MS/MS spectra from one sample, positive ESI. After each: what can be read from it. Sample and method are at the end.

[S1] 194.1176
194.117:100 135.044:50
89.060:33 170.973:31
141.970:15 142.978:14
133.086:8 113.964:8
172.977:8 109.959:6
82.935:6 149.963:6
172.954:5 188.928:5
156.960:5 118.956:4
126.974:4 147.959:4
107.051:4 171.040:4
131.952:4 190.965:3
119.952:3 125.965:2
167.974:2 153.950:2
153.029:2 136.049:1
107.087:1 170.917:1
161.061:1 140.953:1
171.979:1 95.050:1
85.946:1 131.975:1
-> The ion is C11H16NO2+. Eluted at 8.4 min.

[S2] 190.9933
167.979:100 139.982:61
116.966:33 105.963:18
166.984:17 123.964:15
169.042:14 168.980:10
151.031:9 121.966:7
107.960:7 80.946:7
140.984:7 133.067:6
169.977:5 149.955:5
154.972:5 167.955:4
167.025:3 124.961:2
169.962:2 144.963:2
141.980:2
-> Reads as inorganic or metal-containing ion. Confidence 0.80. Eluted at 8.4 min.

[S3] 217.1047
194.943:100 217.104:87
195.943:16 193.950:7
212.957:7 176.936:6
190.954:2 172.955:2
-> Reads as inorganic or metal-containing ion. Confidence 0.80. Eluted at 8.4 min.

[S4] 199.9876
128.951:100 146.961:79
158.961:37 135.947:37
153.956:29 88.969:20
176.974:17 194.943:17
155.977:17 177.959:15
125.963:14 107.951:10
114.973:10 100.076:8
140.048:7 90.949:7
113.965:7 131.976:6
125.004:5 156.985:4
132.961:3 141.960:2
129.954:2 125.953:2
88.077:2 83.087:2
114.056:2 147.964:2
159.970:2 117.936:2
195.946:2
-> Reads as inorganic or metal-containing ion. Confidence 0.80. Eluted at 8.3 min.

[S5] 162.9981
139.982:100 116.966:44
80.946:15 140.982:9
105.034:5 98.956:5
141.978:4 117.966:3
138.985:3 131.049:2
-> Reads as inorganic or metal-containing ion. Confidence 0.80. Eluted at 8.4 min.

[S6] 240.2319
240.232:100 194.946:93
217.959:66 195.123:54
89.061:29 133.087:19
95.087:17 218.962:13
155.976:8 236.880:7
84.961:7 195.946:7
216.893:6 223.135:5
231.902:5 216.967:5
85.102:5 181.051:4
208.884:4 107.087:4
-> Ion formula probably C15H30NO+. The call may need more than this one scan. Much of the strong signal is not assigned to this ion. Eluted at 8.4 min.

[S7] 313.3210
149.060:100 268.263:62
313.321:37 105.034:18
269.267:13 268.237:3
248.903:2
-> Ion formula probably C19H41N2O+. Eluted at 8.3 min.

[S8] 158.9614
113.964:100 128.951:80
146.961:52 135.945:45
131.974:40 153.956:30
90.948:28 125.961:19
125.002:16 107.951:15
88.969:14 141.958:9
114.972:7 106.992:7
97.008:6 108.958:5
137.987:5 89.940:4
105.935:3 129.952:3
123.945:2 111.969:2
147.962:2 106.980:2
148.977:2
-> Reads as inorganic or metal-containing ion. Confidence 0.80. Eluted at 8.3 min.

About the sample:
Source given for the study: environmental samples
Instrument: Q Exactive
Material: surface swab
Setting: roommates apartment
Extract: 50% ethanol swab
Project: MS Human Habitat Group 4
